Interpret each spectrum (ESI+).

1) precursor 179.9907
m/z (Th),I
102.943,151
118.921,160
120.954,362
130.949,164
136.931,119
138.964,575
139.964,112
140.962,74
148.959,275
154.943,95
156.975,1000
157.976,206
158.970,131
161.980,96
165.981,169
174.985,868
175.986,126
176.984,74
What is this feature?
Reads as inorganic or metal-containing ion. Retention time: 0.3 min.

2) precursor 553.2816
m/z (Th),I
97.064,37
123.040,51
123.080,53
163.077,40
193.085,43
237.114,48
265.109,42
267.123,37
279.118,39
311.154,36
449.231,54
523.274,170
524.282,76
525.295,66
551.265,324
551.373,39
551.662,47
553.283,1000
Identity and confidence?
Best ion formula, uncertain: C30H42NaO8+. This scan alone may not settle the call. Retention time: 6.8 min.

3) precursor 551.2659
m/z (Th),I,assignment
123.044,38,
179.067,42,
181.085,56,
223.095,36,
237.108,34,
267.125,40,
291.120,52,
479.279,50,C31H35N4O+
493.226,44,C30H29N4O3+
494.229,36,C32H32NO4+
509.254,42,C31H33N4O3+
521.218,42,C31H29N4O4+
522.232,260,
523.230,133,C31H31N4O4+
523.276,59,
524.280,36,
549.349,60,
551.264,1000,precursor
Which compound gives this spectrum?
C33H35N4O4+; most likely C33H34N4O4 as [M+H]+. No structure assigned. Likely class: Tetrapyrroles and derivatives. This scan alone may not settle the call. Retention time: 7.0 min.
Candidates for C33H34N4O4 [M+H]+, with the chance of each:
  CCCC1=C(C)c2cc3nc(cc4[nH]c(cc5[nH]c6c(c1n2)C(=O)OC(=O)c6c5C)C(CC)C4C)C(C(C)=O)=C3C 0.12
  CCC1=C(C)C2=NC1=CC1=NC3=C(C(=O)OC(=O)C3=C1C)C1=NC(=CC3=NC(=C2)C(CC)=C3C)C(C)C1CCCO (in silico) 0.03
  something else 0.85

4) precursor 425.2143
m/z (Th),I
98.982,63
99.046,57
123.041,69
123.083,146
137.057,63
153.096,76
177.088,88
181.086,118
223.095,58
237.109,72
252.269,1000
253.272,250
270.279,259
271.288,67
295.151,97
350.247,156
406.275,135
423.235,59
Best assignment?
Best ion formula, uncertain: C20H34NaO8+. The call may need more than this one scan. Much of the strong signal is not assigned to this ion. Retention time: 6.2 min.

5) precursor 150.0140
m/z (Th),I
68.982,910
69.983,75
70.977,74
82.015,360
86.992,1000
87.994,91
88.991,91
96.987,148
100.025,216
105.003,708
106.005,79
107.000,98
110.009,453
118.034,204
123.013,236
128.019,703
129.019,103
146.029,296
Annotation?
Probably not a sample metabolite as such: magnesium adduct ion, MgC4H7O3Na+. Retention time: 0.2 min.

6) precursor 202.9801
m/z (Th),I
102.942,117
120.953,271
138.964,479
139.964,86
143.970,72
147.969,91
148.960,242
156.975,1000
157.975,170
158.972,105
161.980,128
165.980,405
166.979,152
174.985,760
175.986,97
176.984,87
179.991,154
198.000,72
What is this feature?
Reads as inorganic or metal-containing ion. Retention time: 0.3 min.

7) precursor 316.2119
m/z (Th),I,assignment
81.068,177,
84.081,69,C5H10N+
95.089,46,
102.091,1000,C5H12NO+
103.094,40,
115.040,103,C5H7O3+
123.081,76,C8H11O+
123.115,165,
124.121,71,
128.108,72,C7H14NO+
130.997,40,
161.059,47,C10H9O2+
190.061,39,
316.210,211,precursor
What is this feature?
C16H30NO5+; most likely C16H29NO5 as [M+H]+. No structure assigned. Likely class: Fatty Acyls. Retention time: 2.5 min.
Candidates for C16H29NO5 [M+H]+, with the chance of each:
  COC(=O)CCC(=O)OCCN1C(C)(C)CC(O)CC1(C)C 0.11
  CC1(C)CC(OC(=O)CCCC(=O)O)CC(C)(C)N1CCO (in silico) 0.03
  COC(=O)CCC(=O)OC1CC(C)(C)N(CCO)C(C)(C)C1 (in silico) 0.03
  something else 0.83

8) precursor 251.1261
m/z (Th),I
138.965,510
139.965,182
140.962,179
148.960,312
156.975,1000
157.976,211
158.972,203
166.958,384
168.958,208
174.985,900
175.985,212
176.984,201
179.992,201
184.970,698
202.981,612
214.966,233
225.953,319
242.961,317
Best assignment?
Best ion formula, uncertain: C10H15N6O2+. This scan alone may not settle the call. Much of the strong signal is not assigned to this ion. Retention time: 0.2 min.

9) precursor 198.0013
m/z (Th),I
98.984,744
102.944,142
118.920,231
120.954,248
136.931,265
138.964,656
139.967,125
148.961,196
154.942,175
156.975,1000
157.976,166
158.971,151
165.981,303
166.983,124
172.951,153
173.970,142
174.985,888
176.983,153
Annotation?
Reads as inorganic or metal-containing ion. Retention time: 0.2 min.

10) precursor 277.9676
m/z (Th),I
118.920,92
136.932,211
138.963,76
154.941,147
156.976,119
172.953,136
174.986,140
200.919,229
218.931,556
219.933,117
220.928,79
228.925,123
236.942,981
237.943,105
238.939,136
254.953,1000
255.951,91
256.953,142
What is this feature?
Reads as inorganic or metal-containing ion. Retention time: 0.3 min.

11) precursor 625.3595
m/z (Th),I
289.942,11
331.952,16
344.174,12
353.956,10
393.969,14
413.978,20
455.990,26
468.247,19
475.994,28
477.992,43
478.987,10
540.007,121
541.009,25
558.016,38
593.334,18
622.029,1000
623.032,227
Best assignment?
Ion formula C34H49N4O7+; adduct and structure open. This scan alone may not settle the call. Much of the strong signal is not assigned to this ion. Retention time: 4.2 min.

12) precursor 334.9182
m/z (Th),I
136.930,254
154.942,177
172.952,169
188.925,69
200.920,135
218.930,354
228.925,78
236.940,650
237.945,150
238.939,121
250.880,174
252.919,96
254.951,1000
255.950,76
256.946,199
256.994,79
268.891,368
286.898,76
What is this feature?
Reads as inorganic or metal-containing ion. Retention time: 0.3 min.

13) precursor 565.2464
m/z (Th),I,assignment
123.043,34,
139.075,19,C8H11O2+
179.107,19,C11H15O2+
191.071,18,C11H11O3+
195.102,17,
197.080,36,
221.113,17,C8H17N2O5+
223.098,17,
253.109,20,
255.117,22,
279.119,20,C22H15+
293.171,17,
505.266,16,
506.232,36,
537.251,50,C32H33N4O4+
550.222,20,
563.331,31,
565.246,1000,precursor
What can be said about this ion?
C33H33N4O5+; most likely C33H32N4O5 as [M+H]+. No structure assigned. This scan alone may not settle the call. Retention time: 6.9 min.
Candidates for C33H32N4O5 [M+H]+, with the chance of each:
  C=CC1=C(C)c2nc1cc1[nH]c(cc3nc(cc4[nH]c([o+]2)c(C=C)c4C)C(C)=C3CCC(=O)O)c(CCC(=O)[O-])c1C 0.16
  C=Cc1c(C)c2cc3nc(c4c5nc(cc6[nH]c(cc1[nH]2)c(C)c6CC)C(C)=C5C(=O)OC(=O)C4)C(CCC(=O)O)C3 0.03
  something else 0.81

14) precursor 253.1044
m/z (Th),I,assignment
119.030,54,
136.061,1000,C5H6N5+
137.046,500,
138.047,113,
195.103,54,
234.957,69,
Annotation?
Best ion formula, uncertain: C9H13N6O3+. Retention time: 0.4 min.

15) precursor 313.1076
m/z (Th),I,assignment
107.049,84,C7H7O+
173.059,164,C11H9O2+
179.084,130,
197.096,85,C14H13O+
207.080,179,C15H11O+
210.068,160,
211.074,67,
221.096,470,C16H13O+
225.091,611,C15H13O2+
226.095,114,
239.107,86,C16H15O2+
249.091,753,C17H13O2+
250.094,136,
253.087,109,C16H13O3+
267.102,1000,C17H15O3+
268.105,179,
277.087,234,C18H13O3+
295.096,277,C18H15O4+
Which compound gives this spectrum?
C18H17O5+; most likely C18H16O5 as [M+H]+. No structure assigned. Retention time: 3.7 min.

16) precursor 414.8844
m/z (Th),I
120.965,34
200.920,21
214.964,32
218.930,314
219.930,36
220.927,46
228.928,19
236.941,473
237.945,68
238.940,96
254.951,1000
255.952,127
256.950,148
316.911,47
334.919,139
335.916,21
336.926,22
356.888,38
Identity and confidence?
Reads as inorganic or metal-containing ion. Retention time: 0.3 min.

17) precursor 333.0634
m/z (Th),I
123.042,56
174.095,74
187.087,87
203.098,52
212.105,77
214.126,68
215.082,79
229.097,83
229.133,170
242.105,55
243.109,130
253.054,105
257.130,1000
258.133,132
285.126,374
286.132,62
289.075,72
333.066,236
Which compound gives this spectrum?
Ion formula C12H14N4NaO4S+; adduct and structure open. Another ion of the same compound would help confirm this. Much of the strong signal is not assigned to this ion. Retention time: 3.9 min.

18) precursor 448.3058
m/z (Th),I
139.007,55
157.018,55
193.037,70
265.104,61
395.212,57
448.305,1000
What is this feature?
Best ion formula, uncertain: C26H42NO5+. This scan alone may not settle the call. Retention time: 4.7 min.

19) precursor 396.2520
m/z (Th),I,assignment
95.084,81,
97.066,56,C6H9O+
109.101,66,C8H13+
124.998,53,
149.094,55,
163.077,68,
207.102,107,C12H15O3+
209.078,55,
224.238,1000,C15H30N+
225.244,54,
237.114,87,
241.856,92,
242.247,191,C15H32NO+
323.144,58,
381.352,62,
Identity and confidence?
Best ion formula, uncertain: C18H39NO6P+. Retention time: 5.7 min.

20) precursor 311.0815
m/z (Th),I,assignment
92.049,153,C6H6N+ (piece *c1ccc(N)cc1)
108.044,392,C6H6NO+
109.048,25,
110.060,21,
127.050,34,
141.054,44,
154.061,106,C6H8N3O2+ (piece *Nc1cc(OC)nc(OC)n1)
155.069,69,
156.011,338,C6H6NO2S+ (piece *S(=O)(=O)c1ccc(N)cc1)
156.077,1000,C6H10N3O2+ (piece *Nc1cc(OC)nc(OC)n1)
157.014,19,
157.049,21,
157.080,66,
173.059,84,
218.023,88,C6H8N3O4S+ (piece *S(=O)(=O)Nc1cc(OC)nc(OC)n1)
230.081,46,
245.104,104,C12H13N4O2+
311.081,138,precursor
Annotation?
Likely Sulfadimethoxine, COc1cc(NS(=O)(=O)c2ccc(N)cc2)nc(OC)n1 (C12H14N4O4S, [M+H]+). Likely class: Benzene and substituted derivatives. Retention time: 3.9 min.
Candidates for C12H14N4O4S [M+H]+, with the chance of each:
  Sulfadimethoxine, COc1cc(NS(=O)(=O)c2ccc(N)cc2)nc(OC)n1 0.79
  sulphamoprine, COc1cc(OC)nc(NS(=O)(=O)c2ccc(N)cc2)n1 0.09
  Sulfadoxine, COc1ncnc(NS(=O)(=O)c2ccc(N)cc2)c1OC 0.05
  something else 0.07

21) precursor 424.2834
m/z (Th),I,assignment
84.081,44,C5H10N+
95.086,34,
98.983,27,
121.103,25,
155.009,45,
163.074,34,
197.050,26,
209.077,43,
223.091,29,
251.127,27,
252.269,1000,C17H34N+
253.272,205,
254.277,29,
270.279,246,C17H36NO+
271.279,80,
350.246,58,C17H37NO4P+
406.272,38,
424.283,129,precursor
What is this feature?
C20H43NO6P+; most likely C20H42NO6P as [M+H]+. No structure assigned. Likely class: Glycerophospholipids. Retention time: 6.2 min.

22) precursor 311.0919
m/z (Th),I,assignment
107.050,186,C7H7O+
123.079,42,
145.064,68,C10H9O+
147.044,42,C9H7O2+
191.085,61,C15H11+
209.097,34,
211.074,55,C14H11O2+
219.081,180,C16H11O+
221.099,45,
231.085,31,
237.090,136,C16H13O2+
247.075,1000,C17H11O2+
248.080,148,
249.091,50,C17H13O2+
265.086,121,C17H13O3+
267.099,35,
275.071,53,C18H11O3+
311.090,47,precursor
What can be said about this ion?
C18H15O5+; most likely C18H14O5 as [M+H]+. No structure assigned. Retention time: 3.5 min.

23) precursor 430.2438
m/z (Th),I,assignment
81.070,58,C6H9+
99.040,46,
102.092,84,C5H12NO+
115.039,150,C5H7O3+ (piece *C(=O)CCC(=O)OC)
116.041,44,
123.116,99,C9H15+
159.065,407,C7H11O4+ (piece *CCOC(=O)CCC(=O)OC)
216.123,1000,C10H18NO4+
217.129,116,
242.141,52,
273.123,47,
313.068,48,
387.076,80,
430.243,64,precursor
Which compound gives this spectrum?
Likely COC(=O)CCC(=O)OCCN1C(C)(C)CC(OC(=O)CCC(=O)OC)CC1(C)C (C21H35NO8, [M+H]+). Likely class: Carboxylic acids and derivatives. Retention time: 3.5 min.
Candidates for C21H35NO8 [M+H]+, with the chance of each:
  COC(=O)CCC(=O)OCCN1C(C)(C)CC(OC(=O)CCC(=O)OC)CC1(C)C 0.77
  something else 0.23

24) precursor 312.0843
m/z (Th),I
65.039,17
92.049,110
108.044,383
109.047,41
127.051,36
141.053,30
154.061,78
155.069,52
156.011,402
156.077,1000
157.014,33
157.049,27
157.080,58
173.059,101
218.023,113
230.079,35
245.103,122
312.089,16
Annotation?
Likely Sulfadimethoxine, COc1cc(NS(=O)(=O)c2ccc(N)cc2)nc(OC)n1 (C12H14N4O4S, [M+H]+). Likely class: Benzene and substituted derivatives. What was isolated is the M+1 isotope of that ion. Retention time: 3.9 min.

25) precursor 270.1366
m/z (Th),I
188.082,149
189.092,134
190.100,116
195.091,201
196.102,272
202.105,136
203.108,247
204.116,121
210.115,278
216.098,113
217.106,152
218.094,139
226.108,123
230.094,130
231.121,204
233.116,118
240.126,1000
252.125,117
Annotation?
Losses from the precursor: H2O to 252.125, CH2O to 240.126, C2H4O2 to 210.115. Candidate ion formulas, none certain: C13H21ClN3O+, score 0.46. Retention time: 7.9 min.

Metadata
Organism or sample type: Ceratotherium simum simum
Acquired on: maXis
Preparation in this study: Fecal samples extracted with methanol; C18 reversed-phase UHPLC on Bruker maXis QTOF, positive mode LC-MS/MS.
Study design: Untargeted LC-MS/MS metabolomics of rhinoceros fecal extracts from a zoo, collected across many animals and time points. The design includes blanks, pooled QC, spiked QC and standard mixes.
Material: feces
Method: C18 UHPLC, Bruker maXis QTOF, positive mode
Extract: methanol
Project: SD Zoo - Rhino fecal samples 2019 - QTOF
